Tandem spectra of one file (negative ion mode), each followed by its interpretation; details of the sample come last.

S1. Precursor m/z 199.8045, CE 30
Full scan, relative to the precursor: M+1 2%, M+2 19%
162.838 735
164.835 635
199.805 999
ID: Reads as inorganic or metal-containing ion. This scan alone may not settle the call. Confidence 0.76. RT 58 s.

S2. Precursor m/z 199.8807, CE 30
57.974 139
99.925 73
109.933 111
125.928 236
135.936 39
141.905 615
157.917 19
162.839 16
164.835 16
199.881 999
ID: Reads as inorganic or metal-containing ion. Confidence 0.80. RT 63 s.

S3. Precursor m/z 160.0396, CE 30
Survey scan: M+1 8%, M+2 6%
132.044 160 C8H6NO- (loss of CO)
158.024 34
160.040 999 precursor
ID: Ion C9H6NO2-, likely [M-H]- of C9H7NO2; structure open. This scan alone may not settle the call. Confidence 0.72. RT 62 s.

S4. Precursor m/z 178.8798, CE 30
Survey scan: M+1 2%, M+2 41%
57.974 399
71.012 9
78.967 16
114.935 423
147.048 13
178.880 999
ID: Reads as inorganic or metal-containing ion. Confidence 0.80. RT 63 s.

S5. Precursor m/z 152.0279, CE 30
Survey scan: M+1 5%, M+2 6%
125.017 999 C5H5N2S- (loss of HCN)
152.028 343 precursor
ID: Ion C6H6N3S-, likely [M-H]- of C6H7N3S; structure open. Confidence 0.85. RT 60 s.

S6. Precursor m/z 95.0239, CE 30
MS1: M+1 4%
50.002 31
65.013 51 C3HN2- (loss of CH2O)
65.997 999 C3NO- (loss of CH3N)
68.013 89 C3H2NO- (loss of HCN)
95.024 155 precursor
ID: Ion C4H3N2O-, likely [M-H]- of C4H4N2O; structure open. Confidence 0.86. RT 62 s.

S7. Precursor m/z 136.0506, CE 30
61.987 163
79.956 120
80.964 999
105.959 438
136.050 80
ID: Best ion formula, uncertain: C6H6N3O-. The spectrum may be mixed. RT 62 s.

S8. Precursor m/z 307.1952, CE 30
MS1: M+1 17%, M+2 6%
83.013 12
96.959 359 HO4S-
151.112 14
307.195 999 precursor
ID: Best ion formula, uncertain: C15H31O4S-. This ion alone may not settle the call. Confidence 0.67. RT 60 s.

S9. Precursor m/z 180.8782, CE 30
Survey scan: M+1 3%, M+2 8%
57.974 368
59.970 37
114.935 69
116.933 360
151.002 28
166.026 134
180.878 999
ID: Reads as inorganic or metal-containing ion. Confidence 0.80. RT 64 s.

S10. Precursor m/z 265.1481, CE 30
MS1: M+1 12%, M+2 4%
57.974 37
96.959 405 HO4S-
206.854 247
265.148 999 precursor
ID: Likely Dodecyl sulfate, CCCCCCCCCCCCOS(=O)(=O)O or a close isomer (C12H26O4S, [M-H]-). Class: Organic sulfuric acids and derivatives. Confidence 0.74. RT 62 s.
Structure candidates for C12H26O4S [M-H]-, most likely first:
- Dodecyl sulfate, CCCCCCCCCCCCOS(=O)(=O)O 0.74
- none of these 0.26

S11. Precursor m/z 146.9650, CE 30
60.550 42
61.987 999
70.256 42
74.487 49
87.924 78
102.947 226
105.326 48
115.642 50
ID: Reads as inorganic or metal-containing ion. This scan alone may not settle the call. Confidence 0.72. RT 59 s.

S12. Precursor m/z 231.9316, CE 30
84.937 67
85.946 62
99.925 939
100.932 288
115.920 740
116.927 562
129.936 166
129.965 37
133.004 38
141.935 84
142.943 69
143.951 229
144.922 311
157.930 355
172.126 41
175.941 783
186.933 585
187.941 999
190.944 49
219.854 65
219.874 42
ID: Reads as inorganic or metal-containing ion. Confidence 0.80. RT 58 s.

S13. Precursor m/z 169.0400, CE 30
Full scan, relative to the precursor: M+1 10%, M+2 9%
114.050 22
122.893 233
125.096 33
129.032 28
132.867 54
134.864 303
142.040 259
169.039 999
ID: Best ion formula, uncertain: C10H5N2O-. This ion alone may not settle the call. RT 59 s.

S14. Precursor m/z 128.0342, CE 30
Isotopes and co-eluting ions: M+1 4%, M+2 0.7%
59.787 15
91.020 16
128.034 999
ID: Best ion formula, uncertain: C5H6NO3-. This scan alone may not settle the call. RT 63 s.

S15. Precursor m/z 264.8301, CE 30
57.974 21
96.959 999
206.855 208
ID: Reads as inorganic or metal-containing ion. Confidence 0.80. The spectrum may be mixed. RT 63 s.

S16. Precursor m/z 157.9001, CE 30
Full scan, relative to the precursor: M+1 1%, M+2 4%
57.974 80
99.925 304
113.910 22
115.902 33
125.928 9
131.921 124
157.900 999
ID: Reads as inorganic or metal-containing ion. Confidence 0.80. RT 63 s.

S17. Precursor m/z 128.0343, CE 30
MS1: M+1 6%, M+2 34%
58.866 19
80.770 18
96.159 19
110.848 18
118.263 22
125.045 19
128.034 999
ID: Best ion formula, uncertain: C5H6NO3-. This scan alone may not settle the call. RT 59 s.

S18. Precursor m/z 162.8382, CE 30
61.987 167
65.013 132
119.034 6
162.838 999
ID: Reads as inorganic or metal-containing ion. This scan alone may not settle the call. Confidence 0.78. RT 58 s.

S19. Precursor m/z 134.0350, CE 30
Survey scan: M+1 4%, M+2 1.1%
65.013 624 C3HN2- (loss of C3H3NO)
65.997 999 C3NO- (loss of C3H4N2)
107.024 360 C5H3N2O- (loss of HCN)
134.035 178 precursor
ID: Ion C6H4N3O-, likely [M-H]- of C6H5N3O; structure open. Confidence 0.77. RT 61 s.
Structure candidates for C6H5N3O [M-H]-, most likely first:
- 1H-pyrrolo[3,4-c]oxazin-3-imine, N=c1cc2cncc-2[nH]o1 0.07
- cyclopenta[c][1,2,5]oxadiazol-3-ylmethanimine, N=Cn1onc2cccc1-2 0.07
- 1H-pyrrolo[3,2-c]oxazin-3-imine, N=c1cc2nccc-2[nH]o1 0.05
- pyrrolo[3,2-c][1,2]oxazol-1-ylmethanimine, N=Cn1occ2nccc1-2 0.03
- none of these 0.78

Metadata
Species: Arabidopsis thaliana
Instrument: Thermo Q Exactive HF hybrid Orbitrap
Method: HILIC amide, negative mode
Material: plant tissue
Project: Arabidopsis Nit1 knockout metabolomics
